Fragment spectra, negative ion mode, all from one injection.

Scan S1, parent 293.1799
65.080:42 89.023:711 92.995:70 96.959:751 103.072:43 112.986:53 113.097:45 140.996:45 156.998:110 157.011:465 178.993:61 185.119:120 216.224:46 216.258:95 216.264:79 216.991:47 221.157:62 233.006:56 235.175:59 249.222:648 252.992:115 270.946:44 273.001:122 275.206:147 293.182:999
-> Ion formula C14H29O4S-; adduct and structure open. This scan alone may not settle the call. The spectrum may be mixed. Eluted at 8.1 min. CE 40.

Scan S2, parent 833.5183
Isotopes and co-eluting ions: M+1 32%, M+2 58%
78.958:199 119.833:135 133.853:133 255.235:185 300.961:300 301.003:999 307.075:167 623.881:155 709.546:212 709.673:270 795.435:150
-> Ion formula C43H78O13P-; adduct and structure open. This scan alone may not settle the call. Eluted at 8.1 min. CE 40.

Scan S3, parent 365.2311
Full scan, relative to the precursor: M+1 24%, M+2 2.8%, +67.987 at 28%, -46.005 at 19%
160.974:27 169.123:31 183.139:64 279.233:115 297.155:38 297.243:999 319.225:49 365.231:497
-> Ion formula C19H34NaO5-; adduct and structure open. This ion alone may not settle the call. Eluted at 8.1 min. CE 40.

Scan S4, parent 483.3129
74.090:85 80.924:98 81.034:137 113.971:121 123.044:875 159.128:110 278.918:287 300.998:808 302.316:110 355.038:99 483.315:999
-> Not annotated. The spectrum may be mixed. Eluted at 8.1 min. CE 40.

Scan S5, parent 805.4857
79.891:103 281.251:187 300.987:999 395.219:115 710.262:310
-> Ion formula probably C41H74O13P-. This scan alone may not settle the call. Some main peaks are unassigned, so the spectrum may be mixed. The spectrum may be mixed. Eluted at 8.1 min. CE 40.

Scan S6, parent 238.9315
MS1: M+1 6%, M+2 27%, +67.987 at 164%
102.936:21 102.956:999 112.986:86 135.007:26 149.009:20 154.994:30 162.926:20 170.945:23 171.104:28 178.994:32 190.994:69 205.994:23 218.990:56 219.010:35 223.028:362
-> Reads as salt cluster ion (C3H3O6ClNa3-). Eluted at 8.1 min. CE 40.

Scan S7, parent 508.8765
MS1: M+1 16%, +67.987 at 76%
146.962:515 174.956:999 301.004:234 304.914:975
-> Likely inorganic or metal-containing ion. Eluted at 8.1 min. CE 40.

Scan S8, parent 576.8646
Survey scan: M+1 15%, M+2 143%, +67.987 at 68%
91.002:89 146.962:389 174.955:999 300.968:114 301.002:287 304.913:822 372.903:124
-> Likely inorganic or metal-containing ion. Eluted at 8.1 min. CE 40.

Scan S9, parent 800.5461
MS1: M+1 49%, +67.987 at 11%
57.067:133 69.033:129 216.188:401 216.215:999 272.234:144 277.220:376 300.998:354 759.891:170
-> Ion formula probably C43H79NO10P-. Some main peaks are unassigned, so the spectrum may be mixed. Eluted at 8.1 min. CE 40.

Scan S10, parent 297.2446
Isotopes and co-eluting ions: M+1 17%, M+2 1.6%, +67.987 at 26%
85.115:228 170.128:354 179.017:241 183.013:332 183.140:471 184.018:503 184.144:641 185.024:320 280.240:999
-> Ion formula probably C18H33O3-. Some main peaks are unassigned, so the spectrum may be mixed. Eluted at 8.1 min. CE 40.

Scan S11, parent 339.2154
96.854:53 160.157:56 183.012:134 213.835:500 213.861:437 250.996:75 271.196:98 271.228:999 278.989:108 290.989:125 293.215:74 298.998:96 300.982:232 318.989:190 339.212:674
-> Ion formula C17H32NaO5-; adduct and structure open. This ion alone may not settle the call. The spectrum may be mixed. Eluted at 8.1 min. CE 40.

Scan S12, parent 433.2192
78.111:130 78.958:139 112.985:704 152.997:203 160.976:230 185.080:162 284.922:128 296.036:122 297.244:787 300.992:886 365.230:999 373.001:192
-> Ion formula probably C22H32F3O5-. This ion alone may not settle the call. The spectrum may be mixed. Eluted at 8.1 min. CE 40.

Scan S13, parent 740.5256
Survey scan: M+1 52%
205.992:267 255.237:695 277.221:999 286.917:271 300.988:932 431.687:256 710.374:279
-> Ion formula probably C41H75NO8P-. This scan alone may not settle the call. Some main peaks are unassigned, so the spectrum may be mixed. Eluted at 8.1 min. CE 40.

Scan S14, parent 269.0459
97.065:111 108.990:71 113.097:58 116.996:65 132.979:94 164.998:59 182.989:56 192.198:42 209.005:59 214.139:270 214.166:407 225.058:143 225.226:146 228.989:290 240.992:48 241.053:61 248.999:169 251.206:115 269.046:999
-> Ion formula probably C15H9O5-. This scan alone may not settle the call. The spectrum may be mixed. Eluted at 8.1 min. CE 40.

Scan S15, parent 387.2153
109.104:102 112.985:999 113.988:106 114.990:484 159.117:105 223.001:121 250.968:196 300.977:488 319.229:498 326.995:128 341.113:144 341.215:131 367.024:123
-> Ion formula probably C21H32NaO5-. This ion alone may not settle the call. The spectrum may be mixed. Eluted at 8.1 min. CE 40.

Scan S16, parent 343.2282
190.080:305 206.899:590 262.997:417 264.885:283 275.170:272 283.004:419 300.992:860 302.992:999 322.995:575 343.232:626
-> Ion formula probably C22H31O3-. Some main peaks are unassigned, so the spectrum may be mixed. The spectrum may be mixed. Eluted at 8.2 min. CE 40.

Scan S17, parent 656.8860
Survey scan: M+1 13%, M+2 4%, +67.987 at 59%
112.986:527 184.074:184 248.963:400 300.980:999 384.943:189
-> Likely inorganic or metal-containing ion. Eluted at 8.1 min. CE 40.

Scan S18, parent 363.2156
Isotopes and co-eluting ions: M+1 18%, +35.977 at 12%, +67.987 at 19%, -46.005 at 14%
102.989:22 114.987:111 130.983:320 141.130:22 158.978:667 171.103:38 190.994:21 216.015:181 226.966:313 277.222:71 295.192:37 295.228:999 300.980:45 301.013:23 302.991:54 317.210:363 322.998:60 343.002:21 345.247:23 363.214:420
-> Ion formula C19H32NaO5-; adduct and structure open. This ion alone may not settle the call. Eluted at 8.2 min. CE 40.

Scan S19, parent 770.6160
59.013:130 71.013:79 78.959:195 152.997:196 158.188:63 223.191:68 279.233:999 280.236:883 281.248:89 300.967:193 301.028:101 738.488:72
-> Ion formula probably C44H84NO9-. This scan alone may not settle the call. Some main peaks are unassigned, so the spectrum may be mixed. The spectrum may be mixed. Eluted at 8.1 min. CE 40.

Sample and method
Sample origin: Triticum aestivum
Mass spectrometer: Thermo Q Exactive HF-X Orbitrap
Method: negative polarity, C18
Strain: Zhoumai 22
Extract: 80% methanol
Material: grain
Run details: sample source: wheat grains; chromatography: Reversed phase; Thermo Hypersil GOLD C18 (100 x 2.1mm, 1.9um)
Title: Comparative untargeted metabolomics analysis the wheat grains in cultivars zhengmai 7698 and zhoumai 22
